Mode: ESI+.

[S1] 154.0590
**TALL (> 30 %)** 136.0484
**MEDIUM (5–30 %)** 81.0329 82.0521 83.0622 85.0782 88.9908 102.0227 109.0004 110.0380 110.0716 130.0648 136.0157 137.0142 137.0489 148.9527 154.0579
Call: Likely formula C6H7N3O2 ([M+H]+, ion C6H8N3O2+). A better scan would help confirm this. Eluted at 0.3 min.
Fragment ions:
- 81.0329 C5H5O+ loss of CH3N3O
- 110.0716 C5H8N3+ loss of CO2
- 136.0484 C6H6N3O+ loss of H2O

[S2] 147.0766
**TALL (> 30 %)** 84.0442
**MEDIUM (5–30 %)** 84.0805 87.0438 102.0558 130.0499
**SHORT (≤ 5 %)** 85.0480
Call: [M+H]+ of C5H10N2O3, probably Glutamine, NC(=O)CCC(N)C(=O)O. Likely class: Carboxylic acids and derivatives. Eluted at 0.4 min.
Possible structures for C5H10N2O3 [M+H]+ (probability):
- Glutamine, NC(=O)CCC(N)C(=O)O (0.89)
- none of these (0.11)
Fragment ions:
- 84.0442 C4H6NO+ loss of CH5NO2
- 87.0438 C4H7O2+ loss of CH4N2O
- 102.0558 C4H8NO2+ loss of CH3NO
- 130.0499 C5H8NO3+ loss of NH3

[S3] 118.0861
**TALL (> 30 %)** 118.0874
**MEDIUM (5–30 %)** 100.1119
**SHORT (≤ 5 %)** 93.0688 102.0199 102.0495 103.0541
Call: Tentative composition C5H12NO2+. Eluted at 0.4 min.

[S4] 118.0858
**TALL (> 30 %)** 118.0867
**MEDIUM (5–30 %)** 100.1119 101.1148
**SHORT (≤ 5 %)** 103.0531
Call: Tentative composition C5H12NO2+. Eluted at 0.4 min.

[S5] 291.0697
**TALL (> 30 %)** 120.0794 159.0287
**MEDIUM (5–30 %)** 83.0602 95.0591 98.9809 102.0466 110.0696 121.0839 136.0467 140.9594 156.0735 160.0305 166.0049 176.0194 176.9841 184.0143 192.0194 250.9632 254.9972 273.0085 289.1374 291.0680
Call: [M+Na]+ of C10H12N4O5; best candidate, uncertain: Inosine, O=c1nc[nH]c2c1ncn2C1OC(CO)C(O)C1O. Likely class: Purine nucleosides. A better scan would help confirm this. Eluted at 0.4 min.
Possible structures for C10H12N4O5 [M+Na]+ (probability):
- Inosine, O=c1nc[nH]c2c1ncn2C1OC(CO)C(O)C1O (0.69)
- Allopurinol riboside, OCC1OC(n2ncc3c(O)ncnc32)C(O)C1O (0.04)
- none of these (0.27)
Fragment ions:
- 83.0602 C4H7N2+
- 136.0467 C4H7N3NaO+ loss of C6H5NO4
- 291.0680 precursor

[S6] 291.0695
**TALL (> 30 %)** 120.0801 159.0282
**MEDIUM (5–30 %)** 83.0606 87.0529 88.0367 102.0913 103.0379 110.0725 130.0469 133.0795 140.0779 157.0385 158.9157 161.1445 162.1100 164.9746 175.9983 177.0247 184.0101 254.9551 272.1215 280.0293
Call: [M+Na]+ of C10H12N4O5; best candidate, uncertain: Inosine, O=c1nc[nH]c2c1ncn2C1OC(CO)C(O)C1O. A better scan would help confirm this. Eluted at 0.4 min.
Possible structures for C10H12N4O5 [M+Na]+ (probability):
- Inosine, O=c1nc[nH]c2c1ncn2C1OC(CO)C(O)C1O (0.69)
- Allopurinol riboside, OCC1OC(n2ncc3c(O)ncnc32)C(O)C1O (0.04)
- none of these (0.27)
Fragment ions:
- 83.0606 C4H7N2+
- 103.0379 C4H7O3+ loss of C6H5N4NaO2
- 120.0801 C8H10N+ loss of C2H2N3NaO5

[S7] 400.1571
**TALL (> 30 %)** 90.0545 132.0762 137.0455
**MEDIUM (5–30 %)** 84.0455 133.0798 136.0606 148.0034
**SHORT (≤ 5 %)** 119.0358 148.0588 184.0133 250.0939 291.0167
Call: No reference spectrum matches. No confident formula. Low-mass fragments fit 90.0545 C3H8NO2+, 84.0455 C4H6NO+. Eluted at 0.4 min.

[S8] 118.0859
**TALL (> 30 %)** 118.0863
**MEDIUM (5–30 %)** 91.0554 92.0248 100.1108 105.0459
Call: Tentative composition C5H12NO2+. Eluted at 0.5 min.

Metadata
Species: Mus musculus
Instrument: maXis
Health: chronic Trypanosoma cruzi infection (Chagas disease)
Material: heart tissue
Project: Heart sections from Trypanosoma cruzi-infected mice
